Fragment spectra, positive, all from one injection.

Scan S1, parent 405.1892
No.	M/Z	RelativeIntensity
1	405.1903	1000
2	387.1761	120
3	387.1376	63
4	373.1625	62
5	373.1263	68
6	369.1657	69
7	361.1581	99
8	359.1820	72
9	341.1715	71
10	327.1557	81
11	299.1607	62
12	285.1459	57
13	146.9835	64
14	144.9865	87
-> Likely formula C22H28O7 ([M+H]+, ion C22H29O7+). Observed at 368 s.

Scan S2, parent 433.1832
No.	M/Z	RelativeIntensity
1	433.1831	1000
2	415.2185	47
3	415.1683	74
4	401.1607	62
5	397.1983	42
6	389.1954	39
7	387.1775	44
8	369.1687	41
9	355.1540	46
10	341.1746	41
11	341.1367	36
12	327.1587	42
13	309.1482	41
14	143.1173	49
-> The ion is C23H29O8+. This scan alone may not settle the call. Observed at 370 s.

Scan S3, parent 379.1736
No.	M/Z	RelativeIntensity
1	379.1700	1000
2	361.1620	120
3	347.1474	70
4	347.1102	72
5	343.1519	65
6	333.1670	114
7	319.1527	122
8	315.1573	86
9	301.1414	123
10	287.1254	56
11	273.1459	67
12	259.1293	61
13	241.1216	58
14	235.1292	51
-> Neutral losses: H2O to 361.1620, CH2O2 to 333.1670, C2H4O2 to 319.1527, CH2O2 + H2O to 315.1573. Tentative formulas, best first: C20H27O7+ 0.93. The first would be C20H26O7 as [M+H]+. If C20H27O7+: assigned ions: 361.1620 C20H25O6+, 347.1474 C19H23O6+, 343.1519 C20H23O5+, 333.1670 C19H25O5+, 319.1527 C18H23O5+, 315.1573 C19H23O4+, 301.1414 C18H21O4+, 287.1254 C17H19O4+, 273.1459 C17H21O3+, 241.1216 C16H17O2+. Observed at 371 s.

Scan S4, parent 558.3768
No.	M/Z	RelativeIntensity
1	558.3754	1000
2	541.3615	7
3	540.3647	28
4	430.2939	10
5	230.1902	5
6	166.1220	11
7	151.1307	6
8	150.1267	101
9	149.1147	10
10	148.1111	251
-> Neutral losses: H2O to 540.3647. Fragments with one fitting formula: 150.1267 C10H16N+, 148.1111 C10H14N+. Observed at 381 s.

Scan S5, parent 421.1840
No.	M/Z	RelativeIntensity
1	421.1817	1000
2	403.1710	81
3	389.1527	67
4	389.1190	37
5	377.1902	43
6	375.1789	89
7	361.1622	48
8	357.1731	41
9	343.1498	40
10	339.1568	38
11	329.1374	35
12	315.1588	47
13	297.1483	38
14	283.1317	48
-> The ion is C22H29O8+. Observed at 387 s.

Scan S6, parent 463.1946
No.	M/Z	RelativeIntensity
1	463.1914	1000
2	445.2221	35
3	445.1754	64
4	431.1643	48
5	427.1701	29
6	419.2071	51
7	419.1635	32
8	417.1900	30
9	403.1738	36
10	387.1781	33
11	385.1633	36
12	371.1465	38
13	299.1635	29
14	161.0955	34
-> Tentative composition C24H31O9+. Observed at 389 s.

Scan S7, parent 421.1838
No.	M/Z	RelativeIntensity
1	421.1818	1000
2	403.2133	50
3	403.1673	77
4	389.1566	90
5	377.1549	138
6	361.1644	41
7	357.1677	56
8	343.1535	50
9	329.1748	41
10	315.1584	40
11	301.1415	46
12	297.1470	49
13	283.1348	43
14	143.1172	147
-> Likely formula C22H28O8 ([M+H]+, ion C22H29O8+). Observed at 394 s.

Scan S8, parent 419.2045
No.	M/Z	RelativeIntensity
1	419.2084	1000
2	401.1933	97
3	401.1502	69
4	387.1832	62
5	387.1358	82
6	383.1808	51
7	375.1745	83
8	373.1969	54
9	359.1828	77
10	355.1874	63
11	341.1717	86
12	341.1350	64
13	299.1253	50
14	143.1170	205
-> Neutral losses: H2O to 401.1933, CH2O2 to 373.1969, C2H4O2 to 359.1828, CH2O2 + H2O to 355.1874. Fragments with one fitting formula: 143.1170 C7H15N2O+. Observed at 408 s.

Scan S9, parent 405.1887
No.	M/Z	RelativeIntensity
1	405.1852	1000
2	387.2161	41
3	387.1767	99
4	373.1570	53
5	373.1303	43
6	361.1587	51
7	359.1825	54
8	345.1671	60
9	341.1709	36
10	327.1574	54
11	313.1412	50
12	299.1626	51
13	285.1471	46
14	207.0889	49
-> Neutral losses: H2O to 387.1767, CH2O2 to 359.1825, C2H4O2 to 345.1671, CH2O2 + H2O to 341.1709. Tentative formulas, best first: C22H29O7+ 0.80. The first would be C22H28O7 as [M+H]+. If C22H29O7+: main product ions: 387.1767 C22H27O6+, 359.1825 C21H27O5+, 345.1671 C20H25O5+, 327.1574 C20H23O4+, 313.1412 C19H21O4+, 299.1626 C19H23O3+, 285.1471 C18H21O3+. Observed at 408 s.

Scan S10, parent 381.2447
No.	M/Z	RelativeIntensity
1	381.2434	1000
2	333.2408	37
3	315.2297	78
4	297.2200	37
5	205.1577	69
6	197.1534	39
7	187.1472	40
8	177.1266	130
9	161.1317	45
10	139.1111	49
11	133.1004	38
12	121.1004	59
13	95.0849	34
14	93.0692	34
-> Neutral losses: CH4S to 333.2408. Fragments with one fitting formula: 161.1317 C12H17+, 139.1111 C9H15O+, 133.1004 C10H13+, 121.1004 C9H13+, 95.0849 C7H11+, 93.0692 C7H9+. Tentative formulas, best first: C22H37O3S+ 0.41. Observed at 413 s.

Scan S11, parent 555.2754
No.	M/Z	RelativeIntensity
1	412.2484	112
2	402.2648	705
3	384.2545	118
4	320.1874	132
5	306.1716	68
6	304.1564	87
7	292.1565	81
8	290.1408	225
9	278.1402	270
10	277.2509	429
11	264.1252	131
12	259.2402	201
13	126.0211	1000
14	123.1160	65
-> Likely formula C24H46N2O8S2 ([M+H]+, ion C24H47N2O8S2+). Observed at 413 s.
Peak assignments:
m/z 123.1160 C9H15+
m/z 126.0211 C2H8NO3S+
m/z 259.2402 C19H31+
m/z 264.1252 C11H22NO4S+
m/z 277.2509 C19H33O+
m/z 278.1402 C12H24NO4S+
m/z 290.1408 C13H24NO4S+
m/z 292.1565 C13H26NO4S+
m/z 304.1564 C14H26NO4S+
m/z 306.1716 C14H28NO4S+
m/z 320.1874 C15H30NO4S+
m/z 384.2545 C21H38NO3S+
m/z 402.2648 C21H40NO4S+
m/z 412.2484 C22H38NO4S+

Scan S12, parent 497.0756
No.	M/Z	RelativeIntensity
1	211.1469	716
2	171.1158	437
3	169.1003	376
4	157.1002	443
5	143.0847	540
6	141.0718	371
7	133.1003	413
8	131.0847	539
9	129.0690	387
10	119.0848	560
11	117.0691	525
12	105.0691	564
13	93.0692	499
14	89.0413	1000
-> Fragments with one fitting formula: 171.1158 C13H15+, 169.1003 C13H13+, 157.1002 C12H13+, 143.0847 C11H11+, 133.1003 C10H13+, 131.0847 C10H11+, 129.0690 C10H9+, 119.0848 C9H11+, 117.0691 C9H9+, 105.0691 C8H9+, 93.0692 C7H9+. Observed at 421 s.

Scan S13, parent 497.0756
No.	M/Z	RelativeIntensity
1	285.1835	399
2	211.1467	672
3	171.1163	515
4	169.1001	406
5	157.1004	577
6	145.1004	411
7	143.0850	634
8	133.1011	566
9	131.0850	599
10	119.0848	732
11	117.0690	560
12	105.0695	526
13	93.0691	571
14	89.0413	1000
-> Fragments with one fitting formula: 171.1163 C13H15+, 169.1001 C13H13+, 157.1004 C12H13+, 145.1004 C11H13+, 143.0850 C11H11+, 131.0850 C10H11+, 119.0848 C9H11+, 117.0690 C9H9+, 105.0695 C8H9+, 93.0691 C7H9+. Observed at 424 s.

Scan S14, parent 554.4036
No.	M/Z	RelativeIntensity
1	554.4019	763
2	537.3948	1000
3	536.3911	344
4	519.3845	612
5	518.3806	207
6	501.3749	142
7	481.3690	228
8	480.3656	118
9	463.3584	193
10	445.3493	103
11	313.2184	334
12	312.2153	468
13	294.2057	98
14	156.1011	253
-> Likely formula C31H55NO7 ([M+H]+, ion C31H56NO7+). Observed at 430 s.

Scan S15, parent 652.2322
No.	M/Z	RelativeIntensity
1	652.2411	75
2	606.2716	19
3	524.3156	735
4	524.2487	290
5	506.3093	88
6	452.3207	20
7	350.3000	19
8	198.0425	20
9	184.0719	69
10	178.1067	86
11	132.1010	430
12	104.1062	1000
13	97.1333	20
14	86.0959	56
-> Fragments with one fitting formula: 132.1010 C6H14NO2+, 104.1062 C5H14NO+, 86.0959 C5H12N+. Possible markers: 104.1062 (choline). Observed at 435 s.

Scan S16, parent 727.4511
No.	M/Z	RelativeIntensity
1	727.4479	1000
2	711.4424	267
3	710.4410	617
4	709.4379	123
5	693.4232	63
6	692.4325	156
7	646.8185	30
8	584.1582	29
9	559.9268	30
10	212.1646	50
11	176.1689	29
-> Tentative composition C41H63N2O9+. This scan alone may not settle the call. Observed at 435 s.

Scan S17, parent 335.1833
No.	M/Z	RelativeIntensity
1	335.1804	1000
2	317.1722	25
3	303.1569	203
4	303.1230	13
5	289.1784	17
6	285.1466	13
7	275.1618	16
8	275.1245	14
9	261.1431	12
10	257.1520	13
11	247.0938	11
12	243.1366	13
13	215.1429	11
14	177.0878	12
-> Neutral losses: H2O to 317.1722, CH4O to 303.1569. Tentative formulas, best first: C19H27O5+ 0.84. If C19H27O5+: fragment formulas: 317.1722 C19H25O4+, 303.1569 C18H23O4+, 289.1784 C18H25O3+, 285.1466 C18H21O3+, 275.1618 C17H23O3+, 257.1520 C17H21O2+, 243.1366 C16H19O2+. Observed at 440 s.

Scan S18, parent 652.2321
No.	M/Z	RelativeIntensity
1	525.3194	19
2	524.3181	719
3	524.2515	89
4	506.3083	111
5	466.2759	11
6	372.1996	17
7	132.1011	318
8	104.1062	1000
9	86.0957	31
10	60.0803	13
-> Fragments with one fitting formula: 132.1011 C6H14NO2+, 104.1062 C5H14NO+. Possible markers: 104.1062 (choline). Observed at 444 s.

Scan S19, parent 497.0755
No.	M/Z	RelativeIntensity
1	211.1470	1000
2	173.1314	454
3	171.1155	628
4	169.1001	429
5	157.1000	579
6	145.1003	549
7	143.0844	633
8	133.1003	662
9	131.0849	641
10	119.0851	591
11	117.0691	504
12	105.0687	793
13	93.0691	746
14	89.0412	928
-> Fragments with one fitting formula: 173.1314 C13H17+, 171.1155 C13H15+, 169.1001 C13H13+, 157.1000 C12H13+, 145.1003 C11H13+, 143.0844 C11H11+, 133.1003 C10H13+, 131.0849 C10H11+, 119.0851 C9H11+, 117.0691 C9H9+, 93.0691 C7H9+. Observed at 445 s.

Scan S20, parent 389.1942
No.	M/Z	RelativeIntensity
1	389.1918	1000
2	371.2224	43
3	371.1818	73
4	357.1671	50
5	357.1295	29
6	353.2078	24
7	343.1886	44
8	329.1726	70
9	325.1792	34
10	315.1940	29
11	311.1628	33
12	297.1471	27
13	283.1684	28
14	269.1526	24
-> Likely formula C22H28O6 ([M+H]+, ion C22H29O6+). Observed at 450 s.
Chance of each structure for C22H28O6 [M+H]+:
Quassin, COC1=CC(C)C2CC3OC(=O)CC4C(C)=C(OC)C(=O)C(C2(C)C1=O)C34C 0.44
COC1=CC(C)C2CC3OC(=O)C=C4C(C)C5OCOC5C(C43C)C2(C)C1=O 0.08
CCCC=C1C(OC)=CC(=O)OC12Cc1oc(=O)cc(OC)c1C(CCC)C2 0.03
none of these 0.45
Peak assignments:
m/z 269.1526 C18H21O2+
m/z 283.1684 C19H23O2+
m/z 297.1471 C19H21O3+ loss of C3H8O3
m/z 311.1628 C20H23O3+ loss of C2H6O3
m/z 315.1940 C20H27O3+ loss of C2H2O3
m/z 329.1726 C20H25O4+ loss of C2H4O2
m/z 343.1886 C21H27O4+ loss of CH2O2
m/z 357.1671 C21H25O5+ loss of CH4O
m/z 389.1918 C22H29O6+ precursor

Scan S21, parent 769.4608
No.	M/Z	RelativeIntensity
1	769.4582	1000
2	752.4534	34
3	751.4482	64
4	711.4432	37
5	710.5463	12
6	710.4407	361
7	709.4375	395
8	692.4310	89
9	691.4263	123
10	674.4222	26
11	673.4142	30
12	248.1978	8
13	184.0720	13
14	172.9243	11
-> Neutral losses: H2O to 751.4482, C2H4O2 to 709.4375. Observed at 453 s.

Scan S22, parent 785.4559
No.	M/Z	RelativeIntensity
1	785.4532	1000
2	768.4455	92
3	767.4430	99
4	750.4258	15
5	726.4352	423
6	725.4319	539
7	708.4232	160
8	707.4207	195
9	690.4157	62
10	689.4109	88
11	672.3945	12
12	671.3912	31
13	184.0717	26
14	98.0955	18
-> Neutral losses: H2O to 767.4430, C2H4O2 to 725.4319. Observed at 458 s.

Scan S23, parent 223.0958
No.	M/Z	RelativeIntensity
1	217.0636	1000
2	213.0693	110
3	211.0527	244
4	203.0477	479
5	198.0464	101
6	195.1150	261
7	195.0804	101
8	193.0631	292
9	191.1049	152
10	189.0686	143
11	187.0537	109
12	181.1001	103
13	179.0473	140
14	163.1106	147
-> The ion is C12H15O4+. This scan alone may not settle the call. Observed at 466 s.

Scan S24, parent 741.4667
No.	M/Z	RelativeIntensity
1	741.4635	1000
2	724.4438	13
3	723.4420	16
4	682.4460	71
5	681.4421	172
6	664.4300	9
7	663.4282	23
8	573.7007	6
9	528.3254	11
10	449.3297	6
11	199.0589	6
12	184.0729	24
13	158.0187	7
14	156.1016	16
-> Tentative composition C45H66NaO7+. This scan alone may not settle the call. Observed at 466 s.

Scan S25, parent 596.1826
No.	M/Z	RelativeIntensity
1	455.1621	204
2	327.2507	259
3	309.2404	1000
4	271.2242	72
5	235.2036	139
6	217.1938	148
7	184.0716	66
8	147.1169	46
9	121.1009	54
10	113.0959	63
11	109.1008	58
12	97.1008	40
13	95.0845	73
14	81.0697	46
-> Neutral losses: C2H8NO4P to 455.1621. Fragments with one fitting formula: 121.1009 C9H13+, 113.0959 C7H13O+, 109.1008 C8H13+, 95.0845 C7H11+. Observed at 473 s.

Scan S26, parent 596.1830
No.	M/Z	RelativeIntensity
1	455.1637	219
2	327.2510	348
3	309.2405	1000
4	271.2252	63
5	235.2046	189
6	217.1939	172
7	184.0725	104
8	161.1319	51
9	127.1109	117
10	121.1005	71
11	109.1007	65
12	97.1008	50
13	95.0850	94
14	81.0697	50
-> Neutral losses: C2H8NO4P to 455.1637. Fragments with one fitting formula: 161.1319 C12H17+, 127.1109 C8H15O+, 121.1005 C9H13+, 109.1007 C8H13+, 95.0850 C7H11+, 81.0697 C6H9+. Observed at 478 s.

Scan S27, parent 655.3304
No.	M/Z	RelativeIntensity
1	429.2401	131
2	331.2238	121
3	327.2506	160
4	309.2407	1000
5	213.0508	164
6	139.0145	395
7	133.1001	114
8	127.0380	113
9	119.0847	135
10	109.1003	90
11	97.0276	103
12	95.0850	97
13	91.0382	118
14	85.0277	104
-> Tentative composition C33H51O13+. Observed at 483 s.
Peak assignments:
m/z 85.0277 C4H5O2+
m/z 91.0382 C3H7O3+
m/z 95.0850 C7H11+
m/z 97.0276 C5H5O2+
m/z 109.1003 C8H13+
m/z 119.0847 C9H11+
m/z 127.0380 C6H7O3+
m/z 133.1001 C10H13+
m/z 309.2407 C19H33O3+
m/z 327.2506 C19H35O4+
m/z 331.2238 C21H31O3+

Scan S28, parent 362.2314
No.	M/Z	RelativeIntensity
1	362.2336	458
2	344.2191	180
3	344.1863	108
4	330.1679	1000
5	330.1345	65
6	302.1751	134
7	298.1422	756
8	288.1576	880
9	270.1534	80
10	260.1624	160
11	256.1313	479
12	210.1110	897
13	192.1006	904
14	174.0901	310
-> Likely formula C21H31NO4 ([M+H]+, ion C21H32NO4+). Observed at 489 s.
Peak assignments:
m/z 174.0901 C11H12NO+
m/z 192.1006 C11H14NO2+
m/z 210.1110 C11H16NO3+
m/z 260.1624 C16H22NO2+
m/z 288.1576 C17H22NO3+ loss of C4H10O
m/z 344.2191 C21H30NO3+ loss of H2O
m/z 362.2336 C21H32NO4+ precursor

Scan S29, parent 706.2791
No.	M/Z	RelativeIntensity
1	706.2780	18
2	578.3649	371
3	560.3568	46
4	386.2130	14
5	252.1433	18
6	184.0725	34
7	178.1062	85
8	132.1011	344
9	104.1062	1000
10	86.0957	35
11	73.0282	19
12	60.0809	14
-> Fragments with one fitting formula: 132.1011 C6H14NO2+, 104.1062 C5H14NO+. Possible markers: 104.1062 (choline). Observed at 496 s.

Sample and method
Source given for the study: environmental samples
Instrument: LTQ Orbitrap Elite
Study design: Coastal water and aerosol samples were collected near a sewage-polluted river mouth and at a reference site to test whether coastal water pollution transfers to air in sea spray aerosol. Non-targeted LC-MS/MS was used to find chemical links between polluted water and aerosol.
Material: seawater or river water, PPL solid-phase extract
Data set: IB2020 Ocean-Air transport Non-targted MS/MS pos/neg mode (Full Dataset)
